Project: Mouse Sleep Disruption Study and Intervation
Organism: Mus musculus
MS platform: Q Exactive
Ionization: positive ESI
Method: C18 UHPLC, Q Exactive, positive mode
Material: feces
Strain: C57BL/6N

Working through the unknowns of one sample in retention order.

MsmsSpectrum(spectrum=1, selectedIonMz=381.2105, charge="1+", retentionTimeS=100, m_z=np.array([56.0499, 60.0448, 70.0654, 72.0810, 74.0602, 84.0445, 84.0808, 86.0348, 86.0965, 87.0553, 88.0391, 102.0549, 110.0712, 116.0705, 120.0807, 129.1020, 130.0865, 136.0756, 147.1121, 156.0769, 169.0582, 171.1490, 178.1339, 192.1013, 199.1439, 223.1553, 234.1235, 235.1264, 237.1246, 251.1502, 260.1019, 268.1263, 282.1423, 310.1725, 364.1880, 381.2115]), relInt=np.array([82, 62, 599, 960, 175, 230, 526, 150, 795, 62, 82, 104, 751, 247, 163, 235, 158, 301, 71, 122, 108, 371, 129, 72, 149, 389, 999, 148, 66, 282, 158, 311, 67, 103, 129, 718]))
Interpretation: [M+Na]+ of C16H30N4O5; a weak lead is Gln-Val-Leu, CC(C)CC(NC(=O)C(NC(=O)C(N)CCC(N)=O)C(C)C)C(=O)O or something close to it. Another ion of the same compound would help confirm this.
Peaks: m/z 56.0499 C3H6N+; m/z 60.0448 C2H6NO+; m/z 70.0654 C4H8N+; m/z 72.0810 C4H10N+; m/z 74.0602 C3H8NO+; m/z 84.0445 C4H6NO+; m/z 84.0808 C5H10N+; m/z 86.0965 C5H12N+; m/z 87.0553 C3H7N2O+; m/z 88.0391 C3H6NO2+; m/z 102.0549 C4H8NO2+; m/z 110.0712 C5H8N3+; m/z 116.0705 C5H10NO2+; m/z 129.1020 C6H13N2O+; m/z 130.0865 C6H12NO2+; m/z 136.0756 C8H10NO+; m/z 147.1121 C6H15N2O2+; m/z 156.0769 C6H10N3O2+; m/z 169.0582 C5H10N2NaO3+; m/z 171.1490 C9H19N2O+; m/z 178.1339 C10H16N3+; m/z 192.1013 C11H14NO2+; m/z 199.1439 C10H19N2O2+; m/z 223.1553 C11H19N4O+; m/z 268.1263 C10H19N3NaO4+; m/z 282.1423 C11H21N3NaO4+ (C5H9NO lost); m/z 310.1725 C13H25N3NaO4+ (C3H5NO lost); m/z 381.2115 precursor

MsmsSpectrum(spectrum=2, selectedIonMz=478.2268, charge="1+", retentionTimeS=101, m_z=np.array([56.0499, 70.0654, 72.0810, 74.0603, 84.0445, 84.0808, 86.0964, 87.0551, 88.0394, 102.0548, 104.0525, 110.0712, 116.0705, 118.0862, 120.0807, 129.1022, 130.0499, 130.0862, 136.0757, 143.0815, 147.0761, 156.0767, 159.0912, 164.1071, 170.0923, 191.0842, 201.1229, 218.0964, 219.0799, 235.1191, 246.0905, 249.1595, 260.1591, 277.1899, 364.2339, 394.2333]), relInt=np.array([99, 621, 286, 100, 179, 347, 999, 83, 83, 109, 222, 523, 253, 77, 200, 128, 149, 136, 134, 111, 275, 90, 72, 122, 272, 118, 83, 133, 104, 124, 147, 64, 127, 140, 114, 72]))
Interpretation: Fragments with one fitting formula: 159.0912 C10H11N2+, 147.0761 C5H11N2O3+, 143.0815 C6H11N2O2+, 130.0499 C5H8NO3+, 118.0862 C5H12NO2+, 116.0705 C5H10NO2+, 102.0548 C4H8NO2+, 88.0394 C3H6NO2+, 87.0551 C3H7N2O+, 86.0964 C5H12N+, 84.0808 C5H10N+, 84.0445 C4H6NO+, 74.0603 C3H8NO+, 72.0810 C4H10N+, 70.0654 C4H8N+, 56.0499 C3H6N+. Often a marker: 86.0964 (leucine or isoleucine immonium), 84.0808 (lysine or pipecolate immonium), 84.0445 (glutamate or glutamine fragment); isomers are possible.

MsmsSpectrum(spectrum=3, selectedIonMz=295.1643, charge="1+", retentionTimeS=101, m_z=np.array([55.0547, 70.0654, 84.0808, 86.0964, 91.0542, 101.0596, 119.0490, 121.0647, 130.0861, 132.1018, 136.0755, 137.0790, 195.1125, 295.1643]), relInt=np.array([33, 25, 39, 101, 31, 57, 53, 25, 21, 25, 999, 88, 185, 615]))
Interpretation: [M+H]+ of C15H22N2O4; probably H-Tyr-Leu-OH, CC(C)CC(NC(=O)C(N)Cc1ccc(O)cc1)C(=O)O or a near isomer. Likely class: Carboxylic acids and derivatives.
Peaks: m/z 86.0964 C5H12N+; m/z 101.0596 C5H9O2+; m/z 119.0490 C8H7O+; m/z 136.0755 C8H10NO+; m/z 195.1125 C10H15N2O2+; m/z 295.1643 precursor
Structure candidates for C15H22N2O4 [M+H]+, most likely first: H-Tyr-Ile-OH, CCC(C)C(NC(=O)C(N)Cc1ccc(O)cc1)C(=O)O: 0.15; H-Tyr-Leu-OH, CC(C)CC(NC(=O)C(N)Cc1ccc(O)cc1)C(=O)O: 0.09; other: 0.76

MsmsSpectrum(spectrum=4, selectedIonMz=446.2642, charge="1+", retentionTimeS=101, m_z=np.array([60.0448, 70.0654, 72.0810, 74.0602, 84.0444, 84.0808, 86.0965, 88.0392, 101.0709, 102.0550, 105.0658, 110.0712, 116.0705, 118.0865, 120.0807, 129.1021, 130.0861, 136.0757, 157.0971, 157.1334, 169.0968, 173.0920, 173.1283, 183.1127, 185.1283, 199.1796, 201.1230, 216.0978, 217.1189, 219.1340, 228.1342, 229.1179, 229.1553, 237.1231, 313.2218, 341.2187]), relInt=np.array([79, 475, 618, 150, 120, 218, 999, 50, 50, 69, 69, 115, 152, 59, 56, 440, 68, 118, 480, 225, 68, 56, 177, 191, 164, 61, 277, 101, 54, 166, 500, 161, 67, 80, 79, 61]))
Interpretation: Fragments with one fitting formula: 118.0865 C5H12NO2+, 116.0705 C5H10NO2+, 105.0658 C3H9N2O2+, 102.0550 C4H8NO2+, 88.0392 C3H6NO2+, 86.0965 C5H12N+, 84.0808 C5H10N+, 84.0444 C4H6NO+, 74.0602 C3H8NO+, 72.0810 C4H10N+, 70.0654 C4H8N+, 60.0448 C2H6NO+. Often a marker: 86.0965 (leucine or isoleucine immonium), 84.0808 (lysine or pipecolate immonium), 70.0654 (proline immonium); isomers are possible. Ranked ion formulas (unconfirmed): C24H36N3O5+ 0.17.

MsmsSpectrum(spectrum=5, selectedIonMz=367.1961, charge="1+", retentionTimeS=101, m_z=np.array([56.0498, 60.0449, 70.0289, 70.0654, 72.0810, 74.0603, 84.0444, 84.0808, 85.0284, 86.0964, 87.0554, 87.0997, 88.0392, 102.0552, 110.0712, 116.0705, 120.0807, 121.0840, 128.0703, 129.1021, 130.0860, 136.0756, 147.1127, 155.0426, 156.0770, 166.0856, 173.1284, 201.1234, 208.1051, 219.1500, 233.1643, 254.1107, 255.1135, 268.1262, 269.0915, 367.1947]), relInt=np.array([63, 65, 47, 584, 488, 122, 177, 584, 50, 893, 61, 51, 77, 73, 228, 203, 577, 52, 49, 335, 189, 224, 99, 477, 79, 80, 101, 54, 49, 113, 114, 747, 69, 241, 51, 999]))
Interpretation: C15H28N4NaO5+; most likely C15H28N4O5 as [M+Na]+. No structure assigned.
Peaks: m/z 56.0498 C3H6N+; m/z 60.0449 C2H6NO+; m/z 70.0289 C3H4NO+; m/z 70.0654 C4H8N+; m/z 72.0810 C4H10N+; m/z 74.0603 C3H8NO+; m/z 84.0444 C4H6NO+; m/z 84.0808 C5H10N+; m/z 85.0284 C4H5O2+; m/z 86.0964 C5H12N+; m/z 87.0554 C3H7N2O+; m/z 88.0392 C3H6NO2+; m/z 102.0552 C4H8NO2+; m/z 110.0712 C5H8N3+; m/z 116.0705 C5H10NO2+; m/z 128.0703 C6H10NO2+; m/z 129.1021 C6H13N2O+; m/z 130.0860 C6H12NO2+; m/z 136.0756 C8H10NO+; m/z 147.1127 C6H15N2O2+; m/z 155.0426 C4H8N2NaO3+; m/z 156.0770 C6H10N3O2+; m/z 166.0856 C9H12NO2+; m/z 173.1284 C8H17N2O2+; m/z 201.1234 C9H17N2O3+; m/z 208.1051 C8H15N3NaO2+; m/z 219.1500 C13H19N2O+; m/z 233.1643 C14H21N2O+; m/z 254.1107 C9H17N3NaO4+; m/z 268.1262 C10H19N3NaO4+ (C5H9NO lost); m/z 367.1947 precursor

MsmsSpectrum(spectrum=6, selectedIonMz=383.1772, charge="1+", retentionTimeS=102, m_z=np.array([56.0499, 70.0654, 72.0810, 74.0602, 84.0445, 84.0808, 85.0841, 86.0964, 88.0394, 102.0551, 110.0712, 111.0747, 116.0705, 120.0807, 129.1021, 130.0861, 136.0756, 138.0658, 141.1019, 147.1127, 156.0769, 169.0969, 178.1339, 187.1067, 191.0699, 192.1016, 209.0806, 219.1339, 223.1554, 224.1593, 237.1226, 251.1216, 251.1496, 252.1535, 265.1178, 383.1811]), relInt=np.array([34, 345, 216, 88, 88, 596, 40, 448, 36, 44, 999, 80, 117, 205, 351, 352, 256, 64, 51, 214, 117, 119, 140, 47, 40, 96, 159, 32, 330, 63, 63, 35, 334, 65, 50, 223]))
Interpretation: Best ion formula, uncertain: C16H28N2NaO7+. Another ion of the same compound would help confirm this.
Peaks: m/z 70.0654 C4H8N+; m/z 72.0810 C4H10N+; m/z 74.0602 C3H8NO+; m/z 84.0445 C4H6NO+; m/z 84.0808 C5H10N+; m/z 86.0964 C5H12N+; m/z 102.0551 C4H8NO2+; m/z 116.0705 C5H10NO2+; m/z 129.1021 C6H13N2O+; m/z 130.0861 C6H12NO2+; m/z 136.0756 C8H10NO+; m/z 141.1019 C7H13N2O+; m/z 147.1127 C6H15N2O2+; m/z 169.0969 C8H13N2O2+; m/z 187.1067 C8H15N2O3+; m/z 192.1016 C11H14NO2+; m/z 209.0806 C11H13O4+; m/z 237.1226 C12H17N2O3+; m/z 251.1496 C11H23O6+; m/z 265.1178 C13H17N2O4+; m/z 383.1811 precursor

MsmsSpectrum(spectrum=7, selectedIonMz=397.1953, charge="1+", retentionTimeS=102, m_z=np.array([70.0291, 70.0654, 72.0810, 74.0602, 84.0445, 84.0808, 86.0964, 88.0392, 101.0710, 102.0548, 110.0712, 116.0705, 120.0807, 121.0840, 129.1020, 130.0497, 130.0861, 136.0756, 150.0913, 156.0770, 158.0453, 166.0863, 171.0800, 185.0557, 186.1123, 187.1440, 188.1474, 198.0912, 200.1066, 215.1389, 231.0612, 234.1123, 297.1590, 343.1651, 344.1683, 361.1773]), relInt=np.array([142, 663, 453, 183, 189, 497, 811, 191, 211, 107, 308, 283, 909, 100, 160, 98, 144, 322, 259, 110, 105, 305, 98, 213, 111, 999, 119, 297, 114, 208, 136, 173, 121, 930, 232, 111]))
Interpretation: C19H29N2O7+; most likely C19H28N2O7 as [M+H]+. No structure assigned. This scan alone may not settle the call.
Peaks: m/z 70.0291 C3H4NO+; m/z 70.0654 C4H8N+; m/z 72.0810 C4H10N+; m/z 74.0602 C3H8NO+; m/z 84.0445 C4H6NO+; m/z 84.0808 C5H10N+; m/z 86.0964 C5H12N+; m/z 88.0392 C3H6NO2+; m/z 101.0710 C4H9N2O+; m/z 102.0548 C4H8NO2+; m/z 116.0705 C5H10NO2+; m/z 129.1020 C6H13N2O+; m/z 130.0497 C5H8NO3+; m/z 130.0861 C6H12NO2+; m/z 136.0756 C8H10NO+; m/z 150.0913 C9H12NO+; m/z 158.0453 C6H8NO4+; m/z 166.0863 C9H12NO2+; m/z 171.0800 C12H11O+; m/z 185.0557 C7H9N2O4+; m/z 186.1123 C9H16NO3+; m/z 187.1440 C9H19N2O2+; m/z 198.0912 C13H12NO+; m/z 200.1066 C13H14NO+; m/z 215.1389 C10H19N2O3+; m/z 231.0612 C8H11N2O6+; m/z 234.1123 C13H16NO3+; m/z 297.1590 C18H21N2O2+; m/z 343.1651 C19H23N2O4+ (3 H2O lost); m/z 361.1773 C19H25N2O5+ (2 H2O lost)

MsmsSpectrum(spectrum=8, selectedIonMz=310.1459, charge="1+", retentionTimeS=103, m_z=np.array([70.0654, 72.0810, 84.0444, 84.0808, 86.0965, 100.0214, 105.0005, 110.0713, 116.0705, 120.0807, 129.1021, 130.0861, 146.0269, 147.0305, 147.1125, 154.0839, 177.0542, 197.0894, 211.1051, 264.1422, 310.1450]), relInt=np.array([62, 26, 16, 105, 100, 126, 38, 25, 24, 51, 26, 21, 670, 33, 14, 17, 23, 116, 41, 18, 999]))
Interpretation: Ranked ion formulas (unconfirmed): C16H24NO3S+ 0.51. Top candidate: [M+H]+ of C16H23NO3S. Assuming C16H24NO3S+: main product ions: 146.0269 C5H8NO2S+, 105.0005 C3H5O2S+, 100.0214 C4H6NS+, 86.0965 C5H12N+, 84.0808 C5H10N+, 70.0654 C4H8N+.
